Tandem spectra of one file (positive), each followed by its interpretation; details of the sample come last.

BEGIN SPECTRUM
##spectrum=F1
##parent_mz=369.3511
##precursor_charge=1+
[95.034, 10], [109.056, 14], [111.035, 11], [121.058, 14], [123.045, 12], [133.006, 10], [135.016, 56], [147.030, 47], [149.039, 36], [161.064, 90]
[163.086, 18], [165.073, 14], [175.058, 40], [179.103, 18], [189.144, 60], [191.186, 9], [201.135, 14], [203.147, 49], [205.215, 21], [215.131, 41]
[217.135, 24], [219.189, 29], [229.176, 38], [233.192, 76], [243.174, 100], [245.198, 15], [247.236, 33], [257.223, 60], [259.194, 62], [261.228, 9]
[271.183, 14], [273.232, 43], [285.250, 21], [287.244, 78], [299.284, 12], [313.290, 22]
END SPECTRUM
Composition C27H45+; not identified further. This scan alone may not settle the call. Some main peaks are unassigned, so the spectrum may be mixed. RT 27.9 min.

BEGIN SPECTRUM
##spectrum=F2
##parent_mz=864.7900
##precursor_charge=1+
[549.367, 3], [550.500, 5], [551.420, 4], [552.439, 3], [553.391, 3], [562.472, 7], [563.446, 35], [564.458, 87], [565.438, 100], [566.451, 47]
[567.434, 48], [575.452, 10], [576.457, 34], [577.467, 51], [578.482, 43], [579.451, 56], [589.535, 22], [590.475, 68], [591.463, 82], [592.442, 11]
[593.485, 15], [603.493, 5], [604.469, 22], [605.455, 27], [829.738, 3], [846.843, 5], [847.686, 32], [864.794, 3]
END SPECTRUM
Best ion formula, uncertain: C54H104NO6+. What was isolated is the M+2 isotope of that ion. RT 27.8 min.

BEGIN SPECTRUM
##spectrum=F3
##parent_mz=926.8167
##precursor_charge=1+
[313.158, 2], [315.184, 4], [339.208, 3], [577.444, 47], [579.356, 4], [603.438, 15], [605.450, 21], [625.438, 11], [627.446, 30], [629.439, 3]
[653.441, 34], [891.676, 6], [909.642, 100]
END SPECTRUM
Composition C59H108NO6+; not identified further. This scan alone may not settle the call. Some main peaks are unassigned, so the spectrum may be mixed. RT 27.8 min.

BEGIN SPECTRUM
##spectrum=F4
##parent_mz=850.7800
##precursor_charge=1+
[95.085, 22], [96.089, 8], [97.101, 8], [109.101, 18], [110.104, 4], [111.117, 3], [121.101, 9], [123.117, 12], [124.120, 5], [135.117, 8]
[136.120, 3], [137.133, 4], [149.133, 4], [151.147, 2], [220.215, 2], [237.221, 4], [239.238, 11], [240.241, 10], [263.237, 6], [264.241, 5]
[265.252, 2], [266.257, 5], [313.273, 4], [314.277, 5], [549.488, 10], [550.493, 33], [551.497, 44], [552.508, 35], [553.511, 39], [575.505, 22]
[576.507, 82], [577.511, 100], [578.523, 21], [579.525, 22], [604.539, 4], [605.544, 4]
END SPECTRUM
Best ion formula, uncertain: C53H102NO6+. What was isolated is the M+2 isotope of that ion. RT 27.6 min.

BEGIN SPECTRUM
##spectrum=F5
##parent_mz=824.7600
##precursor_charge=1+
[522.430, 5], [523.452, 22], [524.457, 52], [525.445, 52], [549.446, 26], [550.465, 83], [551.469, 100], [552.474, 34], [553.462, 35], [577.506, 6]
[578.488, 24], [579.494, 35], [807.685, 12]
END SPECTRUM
Best ion formula, uncertain: C51H100NO6+. What was isolated is the M+2 isotope of that ion. RT 27.6 min.

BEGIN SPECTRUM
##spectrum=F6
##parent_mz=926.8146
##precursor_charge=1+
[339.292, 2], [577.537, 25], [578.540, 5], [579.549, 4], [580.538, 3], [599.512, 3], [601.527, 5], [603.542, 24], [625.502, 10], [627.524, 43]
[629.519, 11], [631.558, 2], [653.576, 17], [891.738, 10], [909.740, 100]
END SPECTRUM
Composition C59H108NO6+; not identified further. RT 27.7 min.

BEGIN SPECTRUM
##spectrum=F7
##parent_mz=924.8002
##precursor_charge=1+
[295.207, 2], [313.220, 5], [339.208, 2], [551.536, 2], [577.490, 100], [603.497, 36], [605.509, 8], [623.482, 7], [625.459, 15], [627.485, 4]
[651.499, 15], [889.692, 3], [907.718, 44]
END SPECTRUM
Composition C59H106NO6+; not identified further. RT 27.6 min.

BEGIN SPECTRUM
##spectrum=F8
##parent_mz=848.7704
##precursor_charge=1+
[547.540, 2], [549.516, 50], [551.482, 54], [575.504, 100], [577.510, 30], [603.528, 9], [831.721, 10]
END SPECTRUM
Best ion formula, uncertain: C53H102NO6+. This scan alone may not settle the call. RT 27.6 min.

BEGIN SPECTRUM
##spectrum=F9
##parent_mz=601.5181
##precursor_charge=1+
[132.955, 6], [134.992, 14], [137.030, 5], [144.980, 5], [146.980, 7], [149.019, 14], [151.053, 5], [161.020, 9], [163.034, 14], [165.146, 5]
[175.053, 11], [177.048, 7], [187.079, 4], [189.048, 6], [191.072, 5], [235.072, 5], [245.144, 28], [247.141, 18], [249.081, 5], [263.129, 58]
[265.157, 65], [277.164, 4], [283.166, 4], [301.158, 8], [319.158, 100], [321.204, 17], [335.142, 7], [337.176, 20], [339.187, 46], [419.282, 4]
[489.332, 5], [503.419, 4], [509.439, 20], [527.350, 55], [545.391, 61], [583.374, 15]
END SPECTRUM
Best ion formula, uncertain: C39H69O4+. This scan alone may not settle the call. Some main peaks are unassigned, so the spectrum may be mixed. RT 27.6 min.

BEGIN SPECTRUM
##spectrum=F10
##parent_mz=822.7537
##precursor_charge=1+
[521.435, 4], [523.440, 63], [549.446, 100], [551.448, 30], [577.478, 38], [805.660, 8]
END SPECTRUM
Best ion formula, uncertain: C51H100NO6+. This scan alone may not settle the call. Some main peaks are unassigned, so the spectrum may be mixed. RT 27.5 min.

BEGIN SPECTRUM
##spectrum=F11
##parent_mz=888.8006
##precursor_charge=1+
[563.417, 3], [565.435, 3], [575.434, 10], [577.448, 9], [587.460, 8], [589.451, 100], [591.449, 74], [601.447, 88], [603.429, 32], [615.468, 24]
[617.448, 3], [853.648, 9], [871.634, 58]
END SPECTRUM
Composition C56H106NO6+; not identified further. This scan alone may not settle the call. Some main peaks are unassigned, so the spectrum may be mixed. RT 27.8 min.

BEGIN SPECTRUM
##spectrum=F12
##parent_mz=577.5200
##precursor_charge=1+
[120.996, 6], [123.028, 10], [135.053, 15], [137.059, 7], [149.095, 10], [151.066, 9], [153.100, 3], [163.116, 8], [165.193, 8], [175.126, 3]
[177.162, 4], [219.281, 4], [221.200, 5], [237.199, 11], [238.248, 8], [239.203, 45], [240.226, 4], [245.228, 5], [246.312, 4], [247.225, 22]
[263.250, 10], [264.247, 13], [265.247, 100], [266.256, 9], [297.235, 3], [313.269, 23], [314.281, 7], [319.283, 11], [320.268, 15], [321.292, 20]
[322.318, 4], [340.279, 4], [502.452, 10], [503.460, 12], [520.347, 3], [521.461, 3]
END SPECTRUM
Best ion formula, uncertain: C37H69O4+. This scan alone may not settle the call. Some main peaks are unassigned, so the spectrum may be mixed. RT 27.5 min.

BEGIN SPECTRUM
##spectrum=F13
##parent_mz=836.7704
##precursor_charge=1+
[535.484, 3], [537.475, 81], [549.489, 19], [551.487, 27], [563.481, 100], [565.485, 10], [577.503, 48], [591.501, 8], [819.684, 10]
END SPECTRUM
Composition C52H102NO6+; not identified further. This scan alone may not settle the call. RT 27.8 min.

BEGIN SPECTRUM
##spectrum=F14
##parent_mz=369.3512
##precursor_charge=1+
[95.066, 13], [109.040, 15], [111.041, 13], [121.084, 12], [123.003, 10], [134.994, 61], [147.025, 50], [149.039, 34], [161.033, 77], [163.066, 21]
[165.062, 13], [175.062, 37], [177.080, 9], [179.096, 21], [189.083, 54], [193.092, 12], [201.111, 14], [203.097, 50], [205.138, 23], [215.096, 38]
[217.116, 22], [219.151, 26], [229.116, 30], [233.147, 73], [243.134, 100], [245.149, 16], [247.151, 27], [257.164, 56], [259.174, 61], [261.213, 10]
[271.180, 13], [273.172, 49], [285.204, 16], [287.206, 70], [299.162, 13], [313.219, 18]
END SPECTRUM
Composition C27H45+; not identified further. This scan alone may not settle the call. Some main peaks are unassigned, so the spectrum may be mixed. RT 27.7 min.

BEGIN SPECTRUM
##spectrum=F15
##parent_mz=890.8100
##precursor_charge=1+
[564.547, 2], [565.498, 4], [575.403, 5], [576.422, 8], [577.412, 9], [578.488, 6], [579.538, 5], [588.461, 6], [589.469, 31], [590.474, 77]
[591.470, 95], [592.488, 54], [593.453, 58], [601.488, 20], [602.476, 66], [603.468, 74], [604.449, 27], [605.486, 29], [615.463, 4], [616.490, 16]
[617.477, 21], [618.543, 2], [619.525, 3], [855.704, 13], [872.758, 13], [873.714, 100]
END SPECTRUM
Best ion formula, uncertain: C56H106NO6+. What was isolated is the M+2 isotope of that ion. RT 27.8 min.

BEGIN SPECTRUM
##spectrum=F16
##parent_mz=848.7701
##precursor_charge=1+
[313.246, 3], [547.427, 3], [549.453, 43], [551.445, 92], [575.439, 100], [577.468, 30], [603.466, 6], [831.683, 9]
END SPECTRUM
Composition C53H102NO6+; not identified further. This scan alone may not settle the call. Some main peaks are unassigned, so the spectrum may be mixed. RT 27.7 min.

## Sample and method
Organism or sample type: Homo sapiens
Acquired on: LTQ Velos ETD
Preparation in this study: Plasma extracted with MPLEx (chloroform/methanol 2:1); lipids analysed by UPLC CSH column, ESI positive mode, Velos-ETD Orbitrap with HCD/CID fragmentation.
Method: LC-MS/MS lipidomics, positive mode
Clinical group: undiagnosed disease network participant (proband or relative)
Material: blood plasma
Dataset: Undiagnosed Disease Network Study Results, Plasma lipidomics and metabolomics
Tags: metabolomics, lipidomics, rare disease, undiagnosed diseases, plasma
